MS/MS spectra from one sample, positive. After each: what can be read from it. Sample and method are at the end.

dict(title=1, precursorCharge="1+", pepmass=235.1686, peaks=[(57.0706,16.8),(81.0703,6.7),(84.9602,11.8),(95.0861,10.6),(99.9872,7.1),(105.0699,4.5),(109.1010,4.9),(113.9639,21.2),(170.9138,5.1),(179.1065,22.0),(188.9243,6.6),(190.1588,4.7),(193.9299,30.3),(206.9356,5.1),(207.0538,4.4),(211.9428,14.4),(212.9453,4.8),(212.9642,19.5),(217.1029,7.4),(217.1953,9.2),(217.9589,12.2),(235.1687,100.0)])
C15H23O2+; most likely C15H22O2 as [M+H]+. No structure assigned. RT = 59 s

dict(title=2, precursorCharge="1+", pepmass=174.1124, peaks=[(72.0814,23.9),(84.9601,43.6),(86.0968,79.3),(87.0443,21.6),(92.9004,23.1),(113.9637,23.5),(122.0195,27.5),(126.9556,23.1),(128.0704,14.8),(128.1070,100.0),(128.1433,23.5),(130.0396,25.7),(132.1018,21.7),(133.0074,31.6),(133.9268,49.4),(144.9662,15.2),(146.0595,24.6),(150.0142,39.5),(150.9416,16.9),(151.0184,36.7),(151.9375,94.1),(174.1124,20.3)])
C8H16NO3+; most likely C8H15NO3 as [M+H]+. No structure assigned. RT = 65 s

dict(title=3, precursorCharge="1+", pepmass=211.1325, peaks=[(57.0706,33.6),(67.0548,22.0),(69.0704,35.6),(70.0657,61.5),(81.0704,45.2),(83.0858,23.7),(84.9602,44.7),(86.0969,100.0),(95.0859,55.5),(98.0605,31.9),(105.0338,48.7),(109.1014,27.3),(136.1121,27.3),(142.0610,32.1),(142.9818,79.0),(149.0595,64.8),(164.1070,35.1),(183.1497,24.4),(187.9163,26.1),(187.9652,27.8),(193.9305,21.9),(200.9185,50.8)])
Fragments with one fitting formula: 142.0610 C5H8N3O2+, 136.1121 C9H14N+, 109.1014 C8H13+, 95.0859 C7H11+, 86.0969 C5H12N+, 83.0858 C6H11+, 81.0704 C6H9+, 69.0704 C5H9+, 67.0548 C5H7+, 57.0706 C4H9+. Possible markers: 86.0969 (leucine or isoleucine immonium). No formula scored well. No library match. RT = 68 s

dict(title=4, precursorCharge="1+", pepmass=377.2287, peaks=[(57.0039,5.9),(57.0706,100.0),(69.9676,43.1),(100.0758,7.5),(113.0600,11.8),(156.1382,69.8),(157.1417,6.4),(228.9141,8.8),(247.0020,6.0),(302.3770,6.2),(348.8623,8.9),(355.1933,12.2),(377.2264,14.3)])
Fragments with one fitting formula: 113.0600 C6H9O2+, 100.0758 C5H10NO+, 57.0706 C4H9+. No formula scored well. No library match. RT = 75 s

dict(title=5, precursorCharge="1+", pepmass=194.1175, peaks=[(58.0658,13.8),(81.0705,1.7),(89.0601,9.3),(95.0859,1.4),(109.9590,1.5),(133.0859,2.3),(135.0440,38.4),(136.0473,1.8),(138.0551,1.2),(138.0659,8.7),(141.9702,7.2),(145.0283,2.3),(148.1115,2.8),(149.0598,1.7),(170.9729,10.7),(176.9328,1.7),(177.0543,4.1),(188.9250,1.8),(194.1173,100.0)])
C11H16NO2+; most likely C11H15NO2 as [M+H]+. No structure assigned. RT = 79 s.
Annotated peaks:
  194.1173: precursor
  149.0598: C9H9O2+ loss of C2H7N
  148.1115: C10H14N+ loss of CH2O2
  135.0440: C8H7O2+ loss of C3H9N
  81.0705: C6H9+ loss of C5H7NO2
  58.0658: C3H8N+ loss of C8H8O2
Possible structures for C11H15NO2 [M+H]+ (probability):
  Butyl 4-aminobenzoate, CCCCOC(=O)c1ccc(N)cc1, p=15%
  other, p=85%

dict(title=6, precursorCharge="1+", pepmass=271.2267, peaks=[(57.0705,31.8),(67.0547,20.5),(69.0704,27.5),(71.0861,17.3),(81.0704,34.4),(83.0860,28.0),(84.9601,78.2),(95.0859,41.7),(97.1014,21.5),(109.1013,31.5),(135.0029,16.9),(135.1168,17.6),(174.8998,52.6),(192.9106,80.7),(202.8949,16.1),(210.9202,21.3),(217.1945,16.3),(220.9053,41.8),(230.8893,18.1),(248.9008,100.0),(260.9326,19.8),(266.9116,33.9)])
Best ion formula, uncertain: C16H31O3+. Much of the strong signal is not assigned to this ion. RT = 88 s

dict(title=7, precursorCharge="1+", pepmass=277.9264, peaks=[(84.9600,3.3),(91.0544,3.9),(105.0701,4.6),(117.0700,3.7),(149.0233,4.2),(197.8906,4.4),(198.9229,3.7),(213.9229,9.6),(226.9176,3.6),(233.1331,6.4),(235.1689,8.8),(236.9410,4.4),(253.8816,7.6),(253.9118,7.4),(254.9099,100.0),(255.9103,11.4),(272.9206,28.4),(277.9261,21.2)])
Reads as inorganic or metal-containing ion. RT = 90 s

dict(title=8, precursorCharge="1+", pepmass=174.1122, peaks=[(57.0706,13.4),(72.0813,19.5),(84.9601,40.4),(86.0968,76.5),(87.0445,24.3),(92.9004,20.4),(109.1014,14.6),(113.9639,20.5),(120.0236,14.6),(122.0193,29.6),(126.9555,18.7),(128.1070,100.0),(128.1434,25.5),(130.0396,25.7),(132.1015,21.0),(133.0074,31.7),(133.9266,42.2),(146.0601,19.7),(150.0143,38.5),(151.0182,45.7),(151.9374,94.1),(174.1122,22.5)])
C8H16NO3+; most likely C8H15NO3 as [M+H]+. No structure assigned. RT = 92 s

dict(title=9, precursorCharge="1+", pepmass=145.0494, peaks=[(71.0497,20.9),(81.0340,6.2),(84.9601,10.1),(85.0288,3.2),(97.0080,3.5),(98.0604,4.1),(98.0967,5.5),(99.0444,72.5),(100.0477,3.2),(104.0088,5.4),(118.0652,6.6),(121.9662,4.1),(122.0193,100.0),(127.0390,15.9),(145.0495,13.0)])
The ion is C6H9O4+. RT = 93 s

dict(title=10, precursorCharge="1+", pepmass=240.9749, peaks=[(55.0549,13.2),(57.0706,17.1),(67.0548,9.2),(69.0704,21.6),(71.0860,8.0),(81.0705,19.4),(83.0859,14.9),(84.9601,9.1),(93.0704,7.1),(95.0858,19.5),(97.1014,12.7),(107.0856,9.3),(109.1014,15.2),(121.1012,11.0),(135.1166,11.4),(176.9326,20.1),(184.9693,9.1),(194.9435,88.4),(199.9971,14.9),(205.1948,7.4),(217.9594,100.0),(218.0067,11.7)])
No formula scored well. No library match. RT = 93 s

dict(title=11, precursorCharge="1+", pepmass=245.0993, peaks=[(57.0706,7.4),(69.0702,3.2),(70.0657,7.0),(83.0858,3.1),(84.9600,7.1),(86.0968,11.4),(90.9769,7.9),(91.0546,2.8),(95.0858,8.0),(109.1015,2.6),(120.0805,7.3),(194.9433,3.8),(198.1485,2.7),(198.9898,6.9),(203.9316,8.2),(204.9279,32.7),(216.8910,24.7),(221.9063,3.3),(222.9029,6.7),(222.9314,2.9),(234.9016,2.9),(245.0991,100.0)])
Fragments with one fitting formula: 120.0805 C8H10N+, 95.0858 C7H11+, 91.0546 C7H7+, 86.0968 C5H12N+, 83.0858 C6H11+, 69.0702 C5H9+, 57.0706 C4H9+. Possible markers: 120.0805 (phenylalanine immonium), 86.0968 (leucine or isoleucine immonium). No formula scored well. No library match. RT = 97 s

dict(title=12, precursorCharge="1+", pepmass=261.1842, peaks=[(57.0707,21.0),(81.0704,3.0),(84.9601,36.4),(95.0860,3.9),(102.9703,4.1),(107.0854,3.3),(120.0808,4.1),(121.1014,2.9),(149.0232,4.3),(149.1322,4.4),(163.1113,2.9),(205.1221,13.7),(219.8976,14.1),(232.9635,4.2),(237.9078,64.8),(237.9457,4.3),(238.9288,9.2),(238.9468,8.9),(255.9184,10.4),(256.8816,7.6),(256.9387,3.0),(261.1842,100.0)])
Best ion formula, uncertain: C17H25O2+. A better scan would help confirm this. RT = 100 s

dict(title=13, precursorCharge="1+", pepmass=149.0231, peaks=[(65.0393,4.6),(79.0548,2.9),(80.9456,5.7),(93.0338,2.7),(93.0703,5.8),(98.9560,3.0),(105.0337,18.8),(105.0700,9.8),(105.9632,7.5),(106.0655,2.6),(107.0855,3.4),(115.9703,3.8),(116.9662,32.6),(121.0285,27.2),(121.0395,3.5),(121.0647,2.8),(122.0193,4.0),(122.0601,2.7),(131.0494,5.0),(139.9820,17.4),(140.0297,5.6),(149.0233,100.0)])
The ion is C8H5O3+. RT = 101 s

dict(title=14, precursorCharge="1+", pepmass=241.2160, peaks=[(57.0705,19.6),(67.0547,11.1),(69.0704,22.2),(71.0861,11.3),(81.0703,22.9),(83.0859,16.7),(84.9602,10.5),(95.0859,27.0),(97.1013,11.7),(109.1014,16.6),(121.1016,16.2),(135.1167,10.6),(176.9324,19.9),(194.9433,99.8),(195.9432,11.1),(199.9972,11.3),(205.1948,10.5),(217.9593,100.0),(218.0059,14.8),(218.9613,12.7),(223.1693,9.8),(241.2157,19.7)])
The ion is C15H29O2+. Much of the strong signal is not assigned to this ion. RT = 106 s

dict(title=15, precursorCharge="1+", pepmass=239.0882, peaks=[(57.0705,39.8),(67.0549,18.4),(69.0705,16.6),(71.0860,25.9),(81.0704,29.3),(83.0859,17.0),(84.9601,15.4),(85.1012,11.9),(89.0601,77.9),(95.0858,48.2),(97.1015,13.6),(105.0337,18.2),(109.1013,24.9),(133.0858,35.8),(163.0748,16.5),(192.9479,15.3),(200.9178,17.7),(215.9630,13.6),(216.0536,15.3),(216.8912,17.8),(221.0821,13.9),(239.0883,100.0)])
C10H16NaO5+; most likely C10H16O5 as [M+Na]+. No structure assigned. A better scan would help confirm this. RT = 113 s.
Annotated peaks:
  239.0883: precursor
  163.0748: C10H11O2+ loss of H5NaO3
  133.0858: C6H13O3+ loss of C4H3NaO2
  109.1013: C8H13+ loss of C2H3NaO5
  105.0337: C7H5O+ loss of C3H11NaO4
  97.1015: C7H13+ loss of C3H3NaO5
  95.0858: C7H11+ loss of C3H5NaO5
  89.0601: C4H9O2+ loss of C6H7NaO3
  85.1012: C6H13+ loss of C4H3NaO5
  83.0859: C6H11+ loss of C4H5NaO5
  81.0704: C6H9+ loss of C4H7NaO5
  71.0860: C5H11+ loss of C5H5NaO5
  69.0705: C5H9+ loss of C5H7NaO5
  67.0549: C5H7+ loss of C5H9NaO5
  57.0705: C4H9+ loss of C6H7NaO5

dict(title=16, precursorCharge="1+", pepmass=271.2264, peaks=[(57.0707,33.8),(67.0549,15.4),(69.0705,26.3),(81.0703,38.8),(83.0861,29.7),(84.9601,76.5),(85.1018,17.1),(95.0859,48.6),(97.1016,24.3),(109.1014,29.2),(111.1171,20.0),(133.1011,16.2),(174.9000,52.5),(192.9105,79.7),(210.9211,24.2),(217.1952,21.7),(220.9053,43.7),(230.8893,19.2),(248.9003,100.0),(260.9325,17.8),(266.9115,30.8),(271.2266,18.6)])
Best ion formula, uncertain: C16H31O3+. RT = 126 s

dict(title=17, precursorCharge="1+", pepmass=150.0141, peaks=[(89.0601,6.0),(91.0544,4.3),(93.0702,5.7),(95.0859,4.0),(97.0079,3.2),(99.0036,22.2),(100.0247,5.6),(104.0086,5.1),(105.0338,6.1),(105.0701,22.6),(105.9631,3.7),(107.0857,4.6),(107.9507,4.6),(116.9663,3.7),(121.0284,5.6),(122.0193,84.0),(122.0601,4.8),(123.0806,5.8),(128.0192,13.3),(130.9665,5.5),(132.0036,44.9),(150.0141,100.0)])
Losses from the precursor: H2O to 132.0036, CO to 122.0193. No formula scored well. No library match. RT = 129 s

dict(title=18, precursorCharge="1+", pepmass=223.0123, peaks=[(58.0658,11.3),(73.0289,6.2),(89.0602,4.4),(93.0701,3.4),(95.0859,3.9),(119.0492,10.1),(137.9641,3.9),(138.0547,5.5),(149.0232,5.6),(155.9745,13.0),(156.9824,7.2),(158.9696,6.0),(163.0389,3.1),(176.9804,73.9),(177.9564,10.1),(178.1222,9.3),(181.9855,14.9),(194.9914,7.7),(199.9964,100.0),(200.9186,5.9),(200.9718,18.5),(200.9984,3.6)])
Fragments with one fitting formula: 73.0289 C3H5O2+, 58.0658 C3H8N+. No formula scored well. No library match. RT = 135 s

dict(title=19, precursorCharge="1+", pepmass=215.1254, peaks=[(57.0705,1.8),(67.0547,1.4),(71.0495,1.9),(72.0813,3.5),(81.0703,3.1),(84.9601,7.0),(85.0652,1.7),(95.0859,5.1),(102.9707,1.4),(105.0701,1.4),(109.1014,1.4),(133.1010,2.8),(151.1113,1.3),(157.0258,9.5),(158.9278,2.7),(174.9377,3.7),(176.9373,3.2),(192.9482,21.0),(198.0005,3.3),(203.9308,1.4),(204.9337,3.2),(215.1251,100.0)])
The ion is C9H20NaO4+. This ion alone may not settle the call. RT = 136 s

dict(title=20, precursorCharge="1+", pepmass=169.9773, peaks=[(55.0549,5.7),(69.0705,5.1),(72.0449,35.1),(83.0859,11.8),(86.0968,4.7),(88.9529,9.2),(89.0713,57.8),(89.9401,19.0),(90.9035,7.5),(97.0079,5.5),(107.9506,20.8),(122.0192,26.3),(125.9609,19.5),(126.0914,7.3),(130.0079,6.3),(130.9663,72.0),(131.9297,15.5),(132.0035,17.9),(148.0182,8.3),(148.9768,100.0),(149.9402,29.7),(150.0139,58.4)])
Reads as inorganic or metal-containing ion. RT = 136 s

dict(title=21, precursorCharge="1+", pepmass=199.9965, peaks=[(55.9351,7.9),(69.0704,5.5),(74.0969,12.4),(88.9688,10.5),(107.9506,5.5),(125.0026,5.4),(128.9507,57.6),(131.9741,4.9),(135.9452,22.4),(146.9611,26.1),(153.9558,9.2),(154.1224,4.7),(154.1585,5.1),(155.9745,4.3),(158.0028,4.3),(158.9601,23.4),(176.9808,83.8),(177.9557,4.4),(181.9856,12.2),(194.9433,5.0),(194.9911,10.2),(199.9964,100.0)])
Reads as inorganic or metal-containing ion. RT = 139 s

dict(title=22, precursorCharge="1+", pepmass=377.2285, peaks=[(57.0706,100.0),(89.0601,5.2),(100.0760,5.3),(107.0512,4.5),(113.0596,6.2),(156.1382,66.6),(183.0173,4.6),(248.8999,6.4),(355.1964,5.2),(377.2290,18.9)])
Ranked ion formulas (unconfirmed): C17H33N2O7+ 0.51. Under C17H33N2O7+: assigned ions: 156.1382 C9H18NO+, 113.0596 C6H9O2+, 100.0760 C5H10NO+, 89.0601 C4H9O2+, 57.0706 C4H9+. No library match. RT = 140 s

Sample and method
MS platform: Q Exactive
Study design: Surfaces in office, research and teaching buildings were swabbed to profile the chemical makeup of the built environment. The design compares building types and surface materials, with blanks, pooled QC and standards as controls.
Run type: standard
Method: C18 positive ESI Q Exactive Plus
Data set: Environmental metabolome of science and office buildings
